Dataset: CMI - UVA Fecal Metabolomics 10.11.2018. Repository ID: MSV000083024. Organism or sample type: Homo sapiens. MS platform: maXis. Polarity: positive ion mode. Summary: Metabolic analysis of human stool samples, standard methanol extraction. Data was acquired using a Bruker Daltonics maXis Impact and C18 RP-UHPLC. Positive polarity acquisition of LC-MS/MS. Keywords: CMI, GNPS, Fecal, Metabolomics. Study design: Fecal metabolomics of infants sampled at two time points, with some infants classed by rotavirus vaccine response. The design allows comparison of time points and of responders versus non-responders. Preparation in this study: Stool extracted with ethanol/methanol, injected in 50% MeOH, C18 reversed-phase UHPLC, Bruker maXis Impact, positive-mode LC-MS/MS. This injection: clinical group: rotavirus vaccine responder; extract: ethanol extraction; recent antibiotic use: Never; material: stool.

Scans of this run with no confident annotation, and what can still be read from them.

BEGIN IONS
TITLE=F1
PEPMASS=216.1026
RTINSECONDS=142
94.0416 100 C6H6O+•
140.0623 57 C11H8+•
125.0050 21
153.1022 19
116.0702 18 C5H10NO2+
157.0794 15
185.0740 13
99.0460 13
200.0891 11
95.0479 10
197.0084 10
164.0909 9
163.0300 8
183.1017 8
146.9986 8
126.0091 8
153.0149 8
170.0801 7
171.0726 7
165.0047 7
158.0700 6
160.0575 6
172.0564 6
139.0848 6
181.9817 6
176.9823 6
128.0348 6
176.0516 6
193.0067 6
205.0247 6
87.0979 6
169.1934 6
162.0129 5
75.0376 5
84.9617 5
129.1045 5
END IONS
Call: Likely formula C13H13NO2 ([M+H]+, ion C13H14NO2+).

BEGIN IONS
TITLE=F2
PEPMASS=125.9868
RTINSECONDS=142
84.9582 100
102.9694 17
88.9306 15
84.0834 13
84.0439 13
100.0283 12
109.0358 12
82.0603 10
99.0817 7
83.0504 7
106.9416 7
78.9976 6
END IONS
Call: Reads as inorganic or metal-containing ion. This scan alone may not settle the call.

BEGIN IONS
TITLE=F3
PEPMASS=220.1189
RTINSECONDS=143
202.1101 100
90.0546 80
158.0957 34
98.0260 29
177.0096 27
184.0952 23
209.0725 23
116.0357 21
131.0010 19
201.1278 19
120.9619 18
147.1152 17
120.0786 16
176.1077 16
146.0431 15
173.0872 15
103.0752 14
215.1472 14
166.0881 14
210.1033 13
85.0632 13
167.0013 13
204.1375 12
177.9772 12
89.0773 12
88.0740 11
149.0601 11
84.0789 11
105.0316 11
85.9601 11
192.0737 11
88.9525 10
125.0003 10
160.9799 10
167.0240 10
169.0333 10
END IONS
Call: Ion formula C9H18NO5+; adduct and structure open. Some main peaks are unassigned, so the spectrum may be mixed.

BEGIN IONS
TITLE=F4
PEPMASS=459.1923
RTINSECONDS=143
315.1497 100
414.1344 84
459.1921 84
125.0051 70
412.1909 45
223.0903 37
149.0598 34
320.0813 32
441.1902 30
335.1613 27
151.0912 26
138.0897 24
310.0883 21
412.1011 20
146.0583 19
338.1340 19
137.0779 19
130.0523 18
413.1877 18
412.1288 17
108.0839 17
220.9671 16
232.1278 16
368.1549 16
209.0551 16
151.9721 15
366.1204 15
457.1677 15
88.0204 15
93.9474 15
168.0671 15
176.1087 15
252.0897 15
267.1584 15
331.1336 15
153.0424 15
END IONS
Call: Tentative composition C27H27N2O5+.

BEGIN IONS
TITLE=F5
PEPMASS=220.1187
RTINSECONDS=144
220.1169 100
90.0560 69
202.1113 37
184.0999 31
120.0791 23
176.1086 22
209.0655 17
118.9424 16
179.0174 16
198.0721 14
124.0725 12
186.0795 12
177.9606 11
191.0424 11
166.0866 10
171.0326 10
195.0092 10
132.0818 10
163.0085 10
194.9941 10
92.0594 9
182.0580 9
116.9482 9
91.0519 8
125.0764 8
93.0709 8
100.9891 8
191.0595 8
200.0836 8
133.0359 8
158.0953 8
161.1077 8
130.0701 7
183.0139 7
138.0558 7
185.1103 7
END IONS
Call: Losses from the precursor: 3 H2O to 166.0866.

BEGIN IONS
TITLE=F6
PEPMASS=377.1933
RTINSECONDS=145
341.1717 100 C16H25N2O6+
216.1242 87 C10H18NO4+
359.1842 41
293.1500 18 C15H21N2O4+
138.0557 17 C7H8NO2+
86.0946 16
150.0904 13
215.1396 12 C10H19N2O3+
198.1088 12
343.1785 9
180.1022 8 C10H14NO2+
316.1018 8
127.0411 8
185.0675 8
244.1254 7
125.0965 7 C8H13O+
199.1121 7 C14H15O+
97.0796 6
361.1993 6
188.0714 6 C11H10NO2+
133.0537 6
245.1012 6
146.0613 6 C9H8NO+
242.1039 6 C11H16NO5+
149.0581 6
186.1121 5 C9H16NO3+
99.0434 5 C5H7O2+
152.1121 5
104.0310 5
210.0765 5
239.0701 5
294.1491 5
120.0811 5 C8H10N+
123.0430 4
160.0377 4
168.1044 4
END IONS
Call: Likely formula C16H28N2O8 ([M+H]+, ion C16H29N2O8+). This scan alone may not settle the call.

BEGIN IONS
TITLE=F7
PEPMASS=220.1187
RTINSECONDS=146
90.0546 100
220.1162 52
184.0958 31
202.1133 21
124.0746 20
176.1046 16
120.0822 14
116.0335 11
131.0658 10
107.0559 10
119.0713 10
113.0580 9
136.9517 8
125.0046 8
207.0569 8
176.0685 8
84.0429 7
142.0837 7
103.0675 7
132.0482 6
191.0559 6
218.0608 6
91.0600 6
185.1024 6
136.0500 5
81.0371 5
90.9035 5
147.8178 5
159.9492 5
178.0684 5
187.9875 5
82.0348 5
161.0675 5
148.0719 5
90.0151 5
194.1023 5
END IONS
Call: Small ions: 119.0713 C5H11O3+, 90.0546 C3H8NO2+.

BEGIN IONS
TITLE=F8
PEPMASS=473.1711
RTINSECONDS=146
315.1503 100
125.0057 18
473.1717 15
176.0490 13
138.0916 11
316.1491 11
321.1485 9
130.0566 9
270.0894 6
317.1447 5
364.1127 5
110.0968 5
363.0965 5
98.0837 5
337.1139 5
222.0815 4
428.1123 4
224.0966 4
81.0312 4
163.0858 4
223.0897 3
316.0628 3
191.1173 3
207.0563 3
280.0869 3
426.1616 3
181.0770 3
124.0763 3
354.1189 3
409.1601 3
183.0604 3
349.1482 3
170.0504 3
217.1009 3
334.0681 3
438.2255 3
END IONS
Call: Small ions: 138.0916 C8H12NO+, 110.0968 C7H12N+.

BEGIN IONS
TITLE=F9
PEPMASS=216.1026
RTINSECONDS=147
94.0409 100 C6H6O+•
140.0624 73 C11H8+•
163.0361 27
153.1035 23
125.0055 22
163.0911 20
95.0469 13
125.1062 13
139.0975 10
131.0629 10
157.0814 8
170.0666 7
141.0597 7
186.0814 6
126.0113 6
82.0642 6
99.0426 5
152.0707 5 C8H10NO2+
176.0589 5
110.0600 5 C6H8NO+
109.0772 5
130.0554 5
128.0336 5
88.0206 5
158.0863 4
153.0388 4
105.0396 4
185.0727 4
84.0840 4
97.0751 4
129.0510 4
154.1094 4
148.0942 3
126.0592 3
111.0942 3
81.0346 3
END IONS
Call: Tentative composition C13H14NO2+.

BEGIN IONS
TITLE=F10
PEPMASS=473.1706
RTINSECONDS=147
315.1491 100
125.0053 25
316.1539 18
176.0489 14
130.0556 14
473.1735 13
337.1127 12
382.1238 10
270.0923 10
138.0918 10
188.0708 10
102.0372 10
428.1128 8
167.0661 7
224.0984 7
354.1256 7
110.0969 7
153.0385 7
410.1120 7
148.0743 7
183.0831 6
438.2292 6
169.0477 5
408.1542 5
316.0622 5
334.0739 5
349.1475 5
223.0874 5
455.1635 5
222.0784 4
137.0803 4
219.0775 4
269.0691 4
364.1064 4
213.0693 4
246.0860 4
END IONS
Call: Ranked ion formulas (unconfirmed): C19H29N4O8S+ (score 0.13, explains 96%). Small ions: 138.0918 C8H12NO+, 110.0969 C7H12N+.

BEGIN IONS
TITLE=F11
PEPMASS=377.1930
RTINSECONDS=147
341.1715 100 C16H25N2O6+
216.1231 72 C10H18NO4+
293.1497 33 C15H21N2O4+
359.1833 30 C16H27N2O7+
377.1965 20 C16H29N2O8+ (precursor)
215.1410 13
116.0716 12 C5H10NO2+
138.0553 11 C7H8NO2+
198.1127 10 C10H16NO3+
86.0959 9 C5H12N+
342.1759 9
126.0914 7 C7H12NO+
150.0920 7 C9H12NO+
114.0900 7
149.0593 7 C9H9O2+
234.1392 6
244.1310 6
84.0809 5 C5H10N+
144.0650 5 C6H10NO3+
323.1604 5 C16H23N2O5+
260.1159 5
139.0972 5
217.1293 5
188.0699 5
361.1829 5
180.1033 5 C10H14NO2+
360.1854 5
146.0595 5 C9H8NO+
97.0287 5 C5H5O2+
294.1537 4
298.0979 4
142.0504 4 C6H8NO3+
81.0311 4
316.1055 4
143.0565 4
145.0507 4
END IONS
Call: Likely formula C16H28N2O8 ([M+H]+, ion C16H29N2O8+).
Possible structures for C16H28N2O8 [M+H]+ (probability): CC(C)C(NCC(=O)C(O)C(O)C(O)CO)C(=O)N1CCCC1C(=O)O (in silico): 9% | CC(C)C(NCC1(O)OC(CO)C(O)C1O)C(=O)N1CCCC1C(=O)O (in silico): 5% | something else: 86%

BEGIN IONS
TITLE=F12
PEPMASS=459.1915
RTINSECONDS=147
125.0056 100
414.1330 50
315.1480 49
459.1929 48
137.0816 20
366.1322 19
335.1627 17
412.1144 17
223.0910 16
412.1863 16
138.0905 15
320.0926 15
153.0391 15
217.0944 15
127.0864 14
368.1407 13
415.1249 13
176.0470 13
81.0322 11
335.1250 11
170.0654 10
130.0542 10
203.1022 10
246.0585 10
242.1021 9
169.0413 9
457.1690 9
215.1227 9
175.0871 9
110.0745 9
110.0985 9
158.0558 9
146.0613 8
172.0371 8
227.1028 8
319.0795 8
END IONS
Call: Losses from the precursor: C2H7N to 414.1330.

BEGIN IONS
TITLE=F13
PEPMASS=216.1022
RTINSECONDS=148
140.0623 100 C11H8+•
94.0413 73 C6H6O+•
153.1028 28
163.0931 22
125.0050 19
125.1075 16
163.0351 11
139.0980 10
95.0456 10
126.0125 9
141.0609 9
110.0611 8 C6H8NO+
130.0563 7
131.0608 7
154.1056 7
153.0383 6
185.0754 6
99.0445 5 C5H7O2+
157.0795 5
97.0746 5
138.0912 4
186.0767 4
135.0912 4
116.0706 4
84.0825 4
88.0211 4
169.0816 4
82.0659 3
152.0742 3
142.0504 3
105.0395 3
109.0752 3
176.0508 2
128.0347 2
148.0602 2
117.0558 2
END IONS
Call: Tentative composition C13H14NO2+.

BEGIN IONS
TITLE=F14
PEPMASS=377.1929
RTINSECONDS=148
341.1717 100 C16H25N2O6+
216.1242 49 C10H18NO4+
359.1824 45 C16H27N2O7+
293.1518 36
215.1412 22
377.1948 19 C16H29N2O8+ (precursor)
116.0709 11 C5H10NO2+
198.1133 11 C10H16NO3+
150.0899 11
138.0559 11 C7H8NO2+
342.1778 11
217.1264 9
84.0809 8 C5H10N+
242.1041 7
188.0696 6
360.1856 6
294.1589 5
114.0906 5
86.0980 5
120.0800 4
199.1161 4
180.1044 4
323.1646 4
234.1322 4
112.0378 3
115.0874 3
124.0745 3
126.0566 3
154.0868 3
126.0915 3
118.0619 3
274.1002 3
244.1305 3
178.1243 3
84.0445 3
117.0559 3
END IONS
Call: Likely formula C16H28N2O8 ([M+H]+, ion C16H29N2O8+).
Possible structures for C16H28N2O8 [M+H]+ (probability): CC(C)C(NCC(=O)C(O)C(O)C(O)CO)C(=O)N1CCCC1C(=O)O (in silico): 9% | CC(C)C(NCC1(O)OC(CO)C(O)C1O)C(=O)N1CCCC1C(=O)O (in silico): 5% | something else: 86%

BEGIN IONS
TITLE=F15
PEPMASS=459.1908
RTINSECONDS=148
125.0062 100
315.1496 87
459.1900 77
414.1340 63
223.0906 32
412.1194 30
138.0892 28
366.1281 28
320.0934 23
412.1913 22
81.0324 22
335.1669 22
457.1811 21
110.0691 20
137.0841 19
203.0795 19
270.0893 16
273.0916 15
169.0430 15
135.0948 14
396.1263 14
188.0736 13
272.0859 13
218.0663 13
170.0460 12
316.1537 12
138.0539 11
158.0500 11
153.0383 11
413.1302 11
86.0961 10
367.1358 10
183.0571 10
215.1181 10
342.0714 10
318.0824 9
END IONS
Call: Losses from the precursor: C2H7N to 414.1340. Small ions: 86.0961 C5H12N+.

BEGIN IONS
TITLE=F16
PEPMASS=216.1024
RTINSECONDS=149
140.0622 100 C11H8+•
94.0408 47 C6H6O+•
153.1018 31
163.0932 29
125.0057 14
95.0464 7
99.0441 6 C5H7O2+
157.0807 6
125.1064 5
81.0332 5 C5H5O+
139.0891 5
141.0611 4
186.0814 4
130.0550 4
176.0522 3
110.0621 3
185.0750 3
117.0523 3
126.0107 3
171.0744 2
143.0607 2
100.0492 2
116.0680 2
82.0650 2
158.0820 2
170.0638 2
102.0369 2
END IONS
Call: Tentative composition C13H14NO2+.
